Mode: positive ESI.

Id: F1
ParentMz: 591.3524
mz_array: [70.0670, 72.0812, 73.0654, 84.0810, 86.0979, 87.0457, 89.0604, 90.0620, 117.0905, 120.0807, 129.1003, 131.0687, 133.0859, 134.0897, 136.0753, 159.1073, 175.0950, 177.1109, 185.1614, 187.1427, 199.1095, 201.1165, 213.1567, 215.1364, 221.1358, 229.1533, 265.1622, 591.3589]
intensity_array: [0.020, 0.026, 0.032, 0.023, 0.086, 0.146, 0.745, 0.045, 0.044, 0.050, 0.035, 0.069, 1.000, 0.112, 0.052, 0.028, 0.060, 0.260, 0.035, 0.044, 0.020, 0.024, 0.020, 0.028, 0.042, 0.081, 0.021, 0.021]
Low-mass fragments fit 89.0604 C4H9O2+, 87.0457 C4H7O2+, 86.0979 C5H12N+. Often a marker: 89.0604 (polyethylene glycol unit); isomers are possible. No formula scored well. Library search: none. RT = 206 s

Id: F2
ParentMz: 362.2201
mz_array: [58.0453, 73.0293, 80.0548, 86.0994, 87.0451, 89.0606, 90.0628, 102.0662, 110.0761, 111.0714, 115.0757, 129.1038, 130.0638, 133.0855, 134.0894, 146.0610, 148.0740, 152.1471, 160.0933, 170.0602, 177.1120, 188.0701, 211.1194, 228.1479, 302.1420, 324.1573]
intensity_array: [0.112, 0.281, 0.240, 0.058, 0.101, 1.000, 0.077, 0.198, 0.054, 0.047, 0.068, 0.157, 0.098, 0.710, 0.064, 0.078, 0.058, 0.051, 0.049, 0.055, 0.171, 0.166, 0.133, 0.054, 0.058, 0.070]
Low-mass fragments fit 89.0606 C4H9O2+, 87.0451 C4H7O2+, 73.0293 C3H5O2+. Often a marker: 89.0606 (polyethylene glycol unit); isomers are possible. No formula scored well. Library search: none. RT = 219 s

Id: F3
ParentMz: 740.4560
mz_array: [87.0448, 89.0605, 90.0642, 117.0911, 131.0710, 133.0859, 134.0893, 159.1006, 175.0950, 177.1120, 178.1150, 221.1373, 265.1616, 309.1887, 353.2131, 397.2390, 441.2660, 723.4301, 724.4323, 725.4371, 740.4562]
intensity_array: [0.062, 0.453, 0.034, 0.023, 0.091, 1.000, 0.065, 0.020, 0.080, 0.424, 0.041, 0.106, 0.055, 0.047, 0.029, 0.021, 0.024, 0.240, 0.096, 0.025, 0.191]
Mass differences fit NH3 to 723.4301. Low-mass fragments fit 89.0605 C4H9O2+, 87.0448 C4H7O2+. Often a marker: 89.0605 (polyethylene glycol unit); isomers are possible. No formula scored well. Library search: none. RT = 219 s

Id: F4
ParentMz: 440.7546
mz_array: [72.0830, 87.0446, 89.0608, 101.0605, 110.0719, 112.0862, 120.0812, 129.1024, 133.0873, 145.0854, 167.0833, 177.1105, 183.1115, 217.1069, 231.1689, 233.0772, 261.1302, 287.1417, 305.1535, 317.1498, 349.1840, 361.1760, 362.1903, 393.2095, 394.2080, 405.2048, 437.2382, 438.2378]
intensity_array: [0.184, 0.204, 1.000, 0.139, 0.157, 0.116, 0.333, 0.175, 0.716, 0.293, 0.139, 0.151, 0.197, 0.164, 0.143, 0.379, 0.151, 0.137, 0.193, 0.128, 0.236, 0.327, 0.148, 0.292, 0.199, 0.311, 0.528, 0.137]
Low-mass fragments fit 89.0608 C4H9O2+, 87.0446 C4H7O2+. Often a marker: 89.0608 (polyethylene glycol unit); isomers are possible. No formula scored well. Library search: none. RT = 221 s

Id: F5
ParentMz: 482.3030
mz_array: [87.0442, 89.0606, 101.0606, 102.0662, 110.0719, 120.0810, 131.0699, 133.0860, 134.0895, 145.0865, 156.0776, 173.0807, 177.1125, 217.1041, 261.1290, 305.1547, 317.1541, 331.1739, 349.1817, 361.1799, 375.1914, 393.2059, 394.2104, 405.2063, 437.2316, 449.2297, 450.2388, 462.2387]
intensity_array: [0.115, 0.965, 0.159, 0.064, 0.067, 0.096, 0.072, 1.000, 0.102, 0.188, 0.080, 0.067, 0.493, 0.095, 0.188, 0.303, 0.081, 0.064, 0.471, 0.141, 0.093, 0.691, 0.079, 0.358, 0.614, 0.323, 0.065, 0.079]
Low-mass fragments fit 89.0606 C4H9O2+, 87.0442 C4H7O2+. Often a marker: 89.0606 (polyethylene glycol unit); isomers are possible. No formula scored well. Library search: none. RT = 225 s

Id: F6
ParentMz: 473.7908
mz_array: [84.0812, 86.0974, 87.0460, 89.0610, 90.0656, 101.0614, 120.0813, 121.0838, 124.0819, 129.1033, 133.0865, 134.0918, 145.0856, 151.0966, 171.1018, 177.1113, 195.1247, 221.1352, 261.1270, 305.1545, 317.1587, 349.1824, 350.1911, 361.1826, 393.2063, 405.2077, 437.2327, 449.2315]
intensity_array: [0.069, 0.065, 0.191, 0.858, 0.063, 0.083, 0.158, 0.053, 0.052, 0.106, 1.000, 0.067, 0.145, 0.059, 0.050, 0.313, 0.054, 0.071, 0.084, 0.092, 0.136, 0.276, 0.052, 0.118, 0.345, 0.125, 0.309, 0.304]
Low-mass fragments fit 89.0610 C4H9O2+, 87.0460 C4H7O2+, 86.0974 C5H12N+, 84.0812 C5H10N+. Often a marker: 89.0610 (polyethylene glycol unit); isomers are possible. No formula scored well. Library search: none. RT = 225 s

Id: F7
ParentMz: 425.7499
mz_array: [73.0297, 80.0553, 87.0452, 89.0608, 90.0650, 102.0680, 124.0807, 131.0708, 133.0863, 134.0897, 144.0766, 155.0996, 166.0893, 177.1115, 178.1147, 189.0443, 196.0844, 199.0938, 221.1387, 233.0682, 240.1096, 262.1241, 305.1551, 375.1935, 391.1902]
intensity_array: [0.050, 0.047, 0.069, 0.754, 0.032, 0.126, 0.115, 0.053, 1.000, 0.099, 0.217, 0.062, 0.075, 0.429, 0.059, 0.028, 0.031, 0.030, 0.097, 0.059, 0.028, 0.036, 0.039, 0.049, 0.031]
Low-mass fragments fit 144.0766 C5H10N3O2+, 89.0608 C4H9O2+, 87.0452 C4H7O2+, 73.0297 C3H5O2+. Often a marker: 89.0608 (polyethylene glycol unit); isomers are possible. No formula scored well. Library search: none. RT = 226 s

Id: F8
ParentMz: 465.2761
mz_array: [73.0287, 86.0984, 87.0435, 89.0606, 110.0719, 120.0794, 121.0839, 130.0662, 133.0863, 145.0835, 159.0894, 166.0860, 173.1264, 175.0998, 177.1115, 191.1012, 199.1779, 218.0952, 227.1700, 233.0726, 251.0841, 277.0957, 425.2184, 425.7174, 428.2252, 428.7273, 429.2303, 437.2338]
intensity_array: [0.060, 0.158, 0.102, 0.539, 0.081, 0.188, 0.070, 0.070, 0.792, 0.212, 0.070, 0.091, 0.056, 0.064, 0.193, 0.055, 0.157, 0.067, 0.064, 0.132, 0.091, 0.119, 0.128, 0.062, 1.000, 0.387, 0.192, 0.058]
Low-mass fragments fit 130.0662 C9H8N+, 89.0606 C4H9O2+, 87.0435 C4H7O2+, 86.0984 C5H12N+, 73.0287 C3H5O2+. Often a marker: 89.0606 (polyethylene glycol unit), 86.0984 (leucine or isoleucine immonium); isomers are possible. No formula scored well. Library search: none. RT = 226 s

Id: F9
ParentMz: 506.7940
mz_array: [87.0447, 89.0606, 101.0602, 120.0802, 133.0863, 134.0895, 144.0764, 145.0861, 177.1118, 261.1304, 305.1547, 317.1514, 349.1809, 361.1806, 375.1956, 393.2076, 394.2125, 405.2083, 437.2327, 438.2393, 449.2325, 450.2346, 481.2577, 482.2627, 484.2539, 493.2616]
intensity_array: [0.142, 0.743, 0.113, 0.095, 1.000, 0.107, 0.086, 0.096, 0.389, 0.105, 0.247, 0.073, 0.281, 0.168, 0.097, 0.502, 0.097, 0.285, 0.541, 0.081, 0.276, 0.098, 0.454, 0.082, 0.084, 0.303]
Low-mass fragments fit 144.0764 C5H10N3O2+, 89.0606 C4H9O2+, 87.0447 C4H7O2+. Often a marker: 89.0606 (polyethylene glycol unit); isomers are possible. No formula scored well. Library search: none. RT = 228 s

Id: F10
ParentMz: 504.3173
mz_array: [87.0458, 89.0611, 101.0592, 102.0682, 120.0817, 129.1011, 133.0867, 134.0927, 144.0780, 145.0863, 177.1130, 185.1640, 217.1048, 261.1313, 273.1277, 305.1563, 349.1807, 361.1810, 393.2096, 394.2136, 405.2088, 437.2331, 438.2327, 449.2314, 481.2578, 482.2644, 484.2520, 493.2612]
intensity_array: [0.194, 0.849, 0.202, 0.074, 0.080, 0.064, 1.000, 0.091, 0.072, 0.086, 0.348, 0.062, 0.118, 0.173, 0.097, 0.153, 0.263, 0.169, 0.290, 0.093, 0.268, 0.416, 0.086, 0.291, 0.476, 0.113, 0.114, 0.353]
Low-mass fragments fit 120.0817 C8H10N+, 89.0611 C4H9O2+, 87.0458 C4H7O2+. Often a marker: 89.0611 (polyethylene glycol unit); isomers are possible. No formula scored well. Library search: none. RT = 229 s

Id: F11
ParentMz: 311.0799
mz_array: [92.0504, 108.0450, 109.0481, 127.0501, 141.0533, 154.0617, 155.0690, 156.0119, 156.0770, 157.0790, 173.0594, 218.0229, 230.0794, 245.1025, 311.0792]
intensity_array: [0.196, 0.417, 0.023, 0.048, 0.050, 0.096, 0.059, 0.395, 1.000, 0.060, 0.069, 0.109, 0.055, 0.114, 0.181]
label: ["C6H6N+", "C6H6NO+", null, "C5H7N2O2+ (loss of C7H8N2O2S)", null, "C6H8N3O2+ (loss of C6H7NO2S)", null, "C6H6NO2S+ (loss of C6H9N3O2)", "C6H10N3O2+ (loss of C6H5NO2S)", null, null, null, null, null, null]
[M+H]+ of C12H14N4O4S, probably Sulfadimethoxine, COc1cc(NS(=O)(=O)c2ccc(N)cc2)nc(OC)n1. Likely class: Benzene and substituted derivatives. (p = 0.79). RT = 231 s.
Chance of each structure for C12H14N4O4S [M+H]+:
Sulfadimethoxine, COc1cc(NS(=O)(=O)c2ccc(N)cc2)nc(OC)n1, p=79%
sulphamoprine, COc1cc(OC)nc(NS(=O)(=O)c2ccc(N)cc2)n1, p=9%
Sulfadoxine, COc1ncnc(NS(=O)(=O)c2ccc(N)cc2)c1OC, p=5%
not listed, p=7%

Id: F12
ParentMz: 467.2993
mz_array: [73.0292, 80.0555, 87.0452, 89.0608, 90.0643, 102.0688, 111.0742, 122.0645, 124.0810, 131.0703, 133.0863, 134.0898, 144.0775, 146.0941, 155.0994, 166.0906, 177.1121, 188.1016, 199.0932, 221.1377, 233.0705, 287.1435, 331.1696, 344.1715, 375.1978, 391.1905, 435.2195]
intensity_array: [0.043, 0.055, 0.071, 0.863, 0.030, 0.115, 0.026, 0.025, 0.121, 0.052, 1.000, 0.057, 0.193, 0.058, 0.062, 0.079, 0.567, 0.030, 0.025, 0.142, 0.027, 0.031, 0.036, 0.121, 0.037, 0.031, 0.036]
Low-mass fragments fit 89.0608 C4H9O2+, 87.0452 C4H7O2+. Often a marker: 89.0608 (polyethylene glycol unit); isomers are possible. No formula scored well. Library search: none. RT = 232 s

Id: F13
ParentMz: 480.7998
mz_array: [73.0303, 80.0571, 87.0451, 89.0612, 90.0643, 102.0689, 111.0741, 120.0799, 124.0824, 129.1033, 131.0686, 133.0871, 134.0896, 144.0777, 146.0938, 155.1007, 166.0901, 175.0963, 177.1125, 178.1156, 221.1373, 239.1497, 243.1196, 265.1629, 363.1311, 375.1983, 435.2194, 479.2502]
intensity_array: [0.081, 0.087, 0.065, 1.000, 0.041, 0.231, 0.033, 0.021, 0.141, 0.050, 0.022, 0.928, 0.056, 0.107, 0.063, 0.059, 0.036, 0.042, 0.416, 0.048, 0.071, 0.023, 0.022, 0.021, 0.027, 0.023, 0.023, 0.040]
Low-mass fragments fit 89.0612 C4H9O2+, 87.0451 C4H7O2+, 73.0303 C3H5O2+. Often a marker: 89.0612 (polyethylene glycol unit); isomers are possible. No formula scored well. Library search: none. RT = 236 s

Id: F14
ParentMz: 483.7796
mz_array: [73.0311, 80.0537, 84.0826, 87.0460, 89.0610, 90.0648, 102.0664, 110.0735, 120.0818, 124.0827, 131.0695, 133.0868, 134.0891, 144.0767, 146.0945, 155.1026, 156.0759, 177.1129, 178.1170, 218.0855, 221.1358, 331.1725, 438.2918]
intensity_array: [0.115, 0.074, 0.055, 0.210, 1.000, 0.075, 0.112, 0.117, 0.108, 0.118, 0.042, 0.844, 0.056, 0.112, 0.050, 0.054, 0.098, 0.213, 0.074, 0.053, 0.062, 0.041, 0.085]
Low-mass fragments fit 144.0767 C5H10N3O2+, 120.0818 C8H10N+, 89.0610 C4H9O2+, 87.0460 C4H7O2+, 84.0826 C5H10N+. Often a marker: 89.0610 (polyethylene glycol unit); isomers are possible. No formula scored well. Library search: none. RT = 237 s

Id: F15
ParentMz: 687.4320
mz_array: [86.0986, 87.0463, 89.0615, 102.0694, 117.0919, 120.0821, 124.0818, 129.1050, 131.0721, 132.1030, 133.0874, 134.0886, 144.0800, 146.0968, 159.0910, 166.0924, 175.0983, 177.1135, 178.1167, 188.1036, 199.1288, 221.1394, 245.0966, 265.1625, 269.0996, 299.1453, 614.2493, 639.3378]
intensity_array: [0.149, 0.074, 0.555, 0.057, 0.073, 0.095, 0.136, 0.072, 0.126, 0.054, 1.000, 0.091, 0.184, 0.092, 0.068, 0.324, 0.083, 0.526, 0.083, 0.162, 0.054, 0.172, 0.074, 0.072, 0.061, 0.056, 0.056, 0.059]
Low-mass fragments fit 120.0821 C8H10N+, 89.0615 C4H9O2+, 86.0986 C5H12N+. Often a marker: 89.0615 (polyethylene glycol unit); isomers are possible. No formula scored well. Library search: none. RT = 256 s

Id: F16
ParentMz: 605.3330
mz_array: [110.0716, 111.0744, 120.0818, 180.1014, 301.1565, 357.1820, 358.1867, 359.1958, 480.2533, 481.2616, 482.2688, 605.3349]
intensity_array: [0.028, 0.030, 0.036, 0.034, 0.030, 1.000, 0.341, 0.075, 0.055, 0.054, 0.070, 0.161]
label: [null, null, null, null, null, null, null, null, null, "C29H37O6+ (loss of C5H8N4)", null, "precursor"]
Likely formula C34H44N4O6 ([M+H]+, ion C34H45N4O6+). Likely class: Tetrapyrroles and derivatives. (p = 0.77). RT = 268 s.
Chance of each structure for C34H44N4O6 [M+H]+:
C=CC1=C(C)C(Cc2[nH]c(CC3N=C(CC4NC(=O)C(C)C4=CC)C(C)=C3CCC(=O)O)c(CCC(=O)OC)c2C)NC1=O, p=14%
not listed, p=86%

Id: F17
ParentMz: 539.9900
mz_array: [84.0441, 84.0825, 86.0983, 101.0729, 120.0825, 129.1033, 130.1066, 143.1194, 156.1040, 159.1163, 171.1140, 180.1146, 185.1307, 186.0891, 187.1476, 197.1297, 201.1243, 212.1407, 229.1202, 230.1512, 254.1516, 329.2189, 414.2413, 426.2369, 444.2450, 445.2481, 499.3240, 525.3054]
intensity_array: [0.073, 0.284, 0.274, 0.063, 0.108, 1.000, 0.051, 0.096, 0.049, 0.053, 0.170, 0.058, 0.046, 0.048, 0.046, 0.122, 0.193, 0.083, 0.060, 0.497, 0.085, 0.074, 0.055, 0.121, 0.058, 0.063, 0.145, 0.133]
Low-mass fragments fit 120.0825 C8H10N+, 101.0729 C4H9N2O+, 86.0983 C5H12N+, 84.0825 C5H10N+. Often a marker: 86.0983 (leucine or isoleucine immonium), 84.0825 (lysine or pipecolate immonium); isomers are possible. No formula scored well. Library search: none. RT = 269 s

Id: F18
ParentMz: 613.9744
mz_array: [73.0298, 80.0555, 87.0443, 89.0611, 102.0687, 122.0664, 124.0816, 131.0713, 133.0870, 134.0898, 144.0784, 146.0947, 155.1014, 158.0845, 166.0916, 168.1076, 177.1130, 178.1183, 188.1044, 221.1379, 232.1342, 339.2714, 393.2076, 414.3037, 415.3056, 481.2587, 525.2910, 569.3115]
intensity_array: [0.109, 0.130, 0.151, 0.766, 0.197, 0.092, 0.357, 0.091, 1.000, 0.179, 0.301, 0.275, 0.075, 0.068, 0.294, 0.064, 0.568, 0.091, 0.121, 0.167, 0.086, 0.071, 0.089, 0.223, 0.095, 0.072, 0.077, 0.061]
Low-mass fragments fit 89.0611 C4H9O2+, 87.0443 C4H7O2+, 73.0298 C3H5O2+. Often a marker: 89.0611 (polyethylene glycol unit); isomers are possible. No formula scored well. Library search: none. RT = 295 s

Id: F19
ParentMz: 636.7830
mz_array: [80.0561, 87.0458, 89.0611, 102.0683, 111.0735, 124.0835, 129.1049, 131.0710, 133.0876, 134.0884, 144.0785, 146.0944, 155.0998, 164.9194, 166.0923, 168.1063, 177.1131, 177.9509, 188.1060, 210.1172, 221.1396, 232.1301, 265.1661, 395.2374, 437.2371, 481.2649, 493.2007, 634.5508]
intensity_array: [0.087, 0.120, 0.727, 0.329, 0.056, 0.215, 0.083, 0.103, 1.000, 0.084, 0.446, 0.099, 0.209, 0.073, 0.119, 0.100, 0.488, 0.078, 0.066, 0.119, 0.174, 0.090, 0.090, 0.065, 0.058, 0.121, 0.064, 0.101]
Low-mass fragments fit 89.0611 C4H9O2+, 87.0458 C4H7O2+. Often a marker: 89.0611 (polyethylene glycol unit); isomers are possible. No formula scored well. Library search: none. RT = 297 s

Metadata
Sample origin: Homo sapiens
MS platform: maXis
Preparation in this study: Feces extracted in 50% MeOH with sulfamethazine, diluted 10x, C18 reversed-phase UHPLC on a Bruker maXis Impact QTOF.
Material: feces
Clinical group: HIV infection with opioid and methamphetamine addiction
Treatment: with buffer
Method: C18 RP-UHPLC, Bruker maXis Impact
Extract: 50% methanol
Project: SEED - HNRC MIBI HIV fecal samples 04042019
